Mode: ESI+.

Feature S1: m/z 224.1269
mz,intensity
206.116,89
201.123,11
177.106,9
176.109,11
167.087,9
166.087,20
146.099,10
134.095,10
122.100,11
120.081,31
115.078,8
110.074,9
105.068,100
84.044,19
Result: Neutral losses: H2O to 206.116. Tentative formulas, best first: C12H18NO3+ 0.94. Top candidate: [M+H]+ of C12H17NO3. If C12H18NO3+: fragment formulas: 206.116 C12H16NO2+, 166.087 C9H12NO2+, 134.095 C9H12N+, 120.081 C8H10N+, 105.068 C8H9+, 84.044 C4H6NO+. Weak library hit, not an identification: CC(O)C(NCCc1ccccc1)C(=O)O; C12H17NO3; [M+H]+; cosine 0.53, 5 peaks. RT = 46 s

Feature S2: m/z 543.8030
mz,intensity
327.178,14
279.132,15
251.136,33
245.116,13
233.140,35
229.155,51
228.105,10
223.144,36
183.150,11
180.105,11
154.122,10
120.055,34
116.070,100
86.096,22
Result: Small ions: 116.070 C5H10NO2+, 86.096 C5H12N+. Often a marker: 86.096 (leucine or isoleucine immonium); isomers are possible. RT = 186 s

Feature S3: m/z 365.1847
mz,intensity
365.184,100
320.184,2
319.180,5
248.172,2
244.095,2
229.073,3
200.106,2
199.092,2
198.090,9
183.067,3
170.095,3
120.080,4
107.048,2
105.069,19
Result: C22H25N2O3+; most likely C22H24N2O3 as [M+H]+. No structure assigned. RT = 183 s.
Peak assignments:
105.069 = C8H9+
107.048 = C7H7O+
120.080 = C8H10N+
170.095 = C12H12N+
198.090 = C13H12NO+
200.106 = C13H14NO+
244.095 = C14H14NO3+
319.180 = C21H23N2O+ loss of CH2O2
365.184 = precursor

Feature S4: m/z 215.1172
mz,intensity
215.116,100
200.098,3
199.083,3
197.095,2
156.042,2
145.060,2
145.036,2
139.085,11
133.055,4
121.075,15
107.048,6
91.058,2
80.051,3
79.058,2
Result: Neutral losses: C3H9N to 156.042. Tentative formulas, best first: C13H15N2O+ 0.78. Top candidate: [M+H]+ of C13H14N2O. If C13H15N2O+: assigned ions: 139.085 C7H11N2O+, 121.075 C7H9N2+, 107.048 C7H7O+. RT = 168 s

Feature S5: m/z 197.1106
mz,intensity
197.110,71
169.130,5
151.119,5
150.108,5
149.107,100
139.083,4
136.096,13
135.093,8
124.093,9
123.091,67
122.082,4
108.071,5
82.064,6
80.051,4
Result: Neutral losses: CH4S to 149.107. Small ions: 136.096 C5H14NO3+, 123.091 C7H11N2+. Tentative formulas, best first: C10H17N2S+ 0.18. RT = 184 s

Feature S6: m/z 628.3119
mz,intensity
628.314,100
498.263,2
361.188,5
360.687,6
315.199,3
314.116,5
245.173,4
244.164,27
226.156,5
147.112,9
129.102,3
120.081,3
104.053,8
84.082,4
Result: C27H46N7O8S+; most likely C27H45N7O8S as [M+H]+. No structure assigned. RT = 94 s.
Peak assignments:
84.082 = C5H10N+
104.053 = C4H10NS+
120.081 = C8H10N+
129.102 = C6H13N2O+
147.112 = C6H15N2O2+
244.164 = C11H22N3O3+
628.314 = precursor
Possible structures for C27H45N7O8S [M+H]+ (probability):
CSCCC(NC(=O)C(C)NC(=O)C1CCC(=O)N1)C(=O)NC(C)C(=O)N1CCCC1C(=O)NC(CCCCN)C(=O)O (in silico) (20%)
other (80%)

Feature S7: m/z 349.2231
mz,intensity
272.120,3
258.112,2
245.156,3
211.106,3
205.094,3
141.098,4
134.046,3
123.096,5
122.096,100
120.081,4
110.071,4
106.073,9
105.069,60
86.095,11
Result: Ion formula probably C18H29N4O3+. RT = 39 s.
Peak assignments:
86.095 = C5H12N+
105.069 = C8H9+
122.096 = C8H12N+

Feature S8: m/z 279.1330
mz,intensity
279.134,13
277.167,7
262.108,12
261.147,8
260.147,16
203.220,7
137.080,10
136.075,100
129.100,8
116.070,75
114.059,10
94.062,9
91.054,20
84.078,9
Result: [M+H]+ of C14H18N2O4; probably tyrosyl-proline, NC(Cc1ccc(O)cc1)C(=O)N1CCCC1C(=O)O or a near isomer. RT = 43 s.
Peak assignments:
91.054 = C7H7+
116.070 = C5H10NO2+
129.100 = C6H13N2O+
136.075 = C8H10NO+
262.108 = C14H16NO4+ loss of NH3
279.134 = precursor
Possible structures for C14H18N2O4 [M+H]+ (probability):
tyrosyl-proline, NC(Cc1ccc(O)cc1)C(=O)N1CCCC1C(=O)O (43%)
other (57%)

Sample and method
Sample origin: Enterococcus faecium
MS platform: maXis 4G
Material: culture supernatant
Extract: solid-phase extraction, methanol eluate
Medium: tryptic soy broth
Title: AMG Bloom Attack
Tags: bacteria, cultures, bloom
